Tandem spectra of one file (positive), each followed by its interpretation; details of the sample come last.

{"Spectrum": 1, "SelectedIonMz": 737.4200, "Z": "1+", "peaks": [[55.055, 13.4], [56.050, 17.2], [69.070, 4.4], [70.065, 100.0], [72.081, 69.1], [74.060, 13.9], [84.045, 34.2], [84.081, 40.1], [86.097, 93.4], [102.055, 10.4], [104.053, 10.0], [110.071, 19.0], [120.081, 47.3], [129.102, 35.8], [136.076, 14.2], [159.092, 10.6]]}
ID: Low-mass fragments fit 159.092 C10H11N2+, 136.076 C8H10NO+, 129.102 C6H13N2O+, 120.081 C8H10N+, 110.071 C5H8N3+, 102.055 C4H8NO2+, 86.097 C5H12N+, 84.081 C5H10N+, 84.045 C4H6NO+, 74.060 C3H8NO+, 72.081 C4H10N+, 70.065 C4H8N+, 56.050 C3H6N+, 55.055 C4H7+. Commonly read as 120.081 (phenylalanine immonium), 110.071 (histidine immonium), 86.097 (leucine or isoleucine immonium), though other structures fit. RT 4.9 min.

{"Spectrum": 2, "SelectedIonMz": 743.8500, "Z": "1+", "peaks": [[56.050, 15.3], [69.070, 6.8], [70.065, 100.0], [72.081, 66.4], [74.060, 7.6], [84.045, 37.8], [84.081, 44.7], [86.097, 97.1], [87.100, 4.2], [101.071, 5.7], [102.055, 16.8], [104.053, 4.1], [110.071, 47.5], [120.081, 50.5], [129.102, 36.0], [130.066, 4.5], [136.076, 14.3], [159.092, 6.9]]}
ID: Low-mass fragments fit 159.092 C10H11N2+, 136.076 C8H10NO+, 129.102 C6H13N2O+, 120.081 C8H10N+, 110.071 C5H8N3+, 102.055 C4H8NO2+, 101.071 C4H9N2O+, 86.097 C5H12N+, 84.081 C5H10N+, 84.045 C4H6NO+, 74.060 C3H8NO+, 72.081 C4H10N+, 70.065 C4H8N+, 69.070 C5H9+, 56.050 C3H6N+. Commonly read as 120.081 (phenylalanine immonium), 110.071 (histidine immonium), 86.097 (leucine or isoleucine immonium), though other structures fit. RT 4.9 min.

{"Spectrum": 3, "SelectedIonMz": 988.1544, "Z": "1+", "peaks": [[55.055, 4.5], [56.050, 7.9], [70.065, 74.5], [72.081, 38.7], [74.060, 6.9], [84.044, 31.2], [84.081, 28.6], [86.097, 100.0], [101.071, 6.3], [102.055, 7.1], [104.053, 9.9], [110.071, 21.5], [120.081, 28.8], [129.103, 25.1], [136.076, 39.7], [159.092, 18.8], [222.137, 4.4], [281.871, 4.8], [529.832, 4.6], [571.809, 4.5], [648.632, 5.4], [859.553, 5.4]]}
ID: Low-mass fragments fit 159.092 C10H11N2+, 136.076 C8H10NO+, 129.103 C6H13N2O+, 120.081 C8H10N+, 110.071 C5H8N3+, 102.055 C4H8NO2+, 101.071 C4H9N2O+, 86.097 C5H12N+, 84.081 C5H10N+, 84.044 C4H6NO+, 74.060 C3H8NO+, 72.081 C4H10N+, 70.065 C4H8N+, 56.050 C3H6N+. Commonly read as 159.092 (tryptophan immonium), 136.076 (tyrosine immonium), 120.081 (phenylalanine immonium), though other structures fit. RT 5.5 min.

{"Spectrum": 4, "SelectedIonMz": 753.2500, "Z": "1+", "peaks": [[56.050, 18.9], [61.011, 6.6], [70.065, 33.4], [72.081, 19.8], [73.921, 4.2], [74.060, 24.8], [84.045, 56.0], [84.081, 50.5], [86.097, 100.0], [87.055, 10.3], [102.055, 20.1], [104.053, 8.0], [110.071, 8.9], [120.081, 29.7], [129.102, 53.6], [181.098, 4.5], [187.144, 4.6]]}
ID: Low-mass fragments fit 129.102 C6H13N2O+, 120.081 C8H10N+, 110.071 C5H8N3+, 102.055 C4H8NO2+, 87.055 C3H7N2O+, 86.097 C5H12N+, 84.081 C5H10N+, 84.045 C4H6NO+, 74.060 C3H8NO+, 72.081 C4H10N+, 70.065 C4H8N+, 56.050 C3H6N+. Commonly read as 120.081 (phenylalanine immonium), 86.097 (leucine or isoleucine immonium), 84.081 (lysine or pipecolate immonium), though other structures fit. RT 6.1 min.

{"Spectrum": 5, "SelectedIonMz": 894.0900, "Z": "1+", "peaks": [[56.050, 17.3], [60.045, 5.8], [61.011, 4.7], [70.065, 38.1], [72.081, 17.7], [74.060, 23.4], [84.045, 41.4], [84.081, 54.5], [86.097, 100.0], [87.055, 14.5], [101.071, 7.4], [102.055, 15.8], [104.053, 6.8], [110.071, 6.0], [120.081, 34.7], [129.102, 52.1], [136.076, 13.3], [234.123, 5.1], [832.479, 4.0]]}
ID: Low-mass fragments fit 136.076 C8H10NO+, 129.102 C6H13N2O+, 120.081 C8H10N+, 110.071 C5H8N3+, 102.055 C4H8NO2+, 101.071 C4H9N2O+, 87.055 C3H7N2O+, 86.097 C5H12N+, 84.081 C5H10N+, 84.045 C4H6NO+, 74.060 C3H8NO+, 72.081 C4H10N+, 70.065 C4H8N+, 60.045 C2H6NO+, 56.050 C3H6N+. Commonly read as 120.081 (phenylalanine immonium), 86.097 (leucine or isoleucine immonium), 84.081 (lysine or pipecolate immonium), though other structures fit. RT 6.2 min.

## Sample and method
Organism or sample type: Mus musculus
Instrument: Q Exactive
Method: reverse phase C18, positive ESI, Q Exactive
Extract: methanol-water (1:1)
Dataset: ABX 3D Mouse Plates 1-16
Tags: 3DMouse
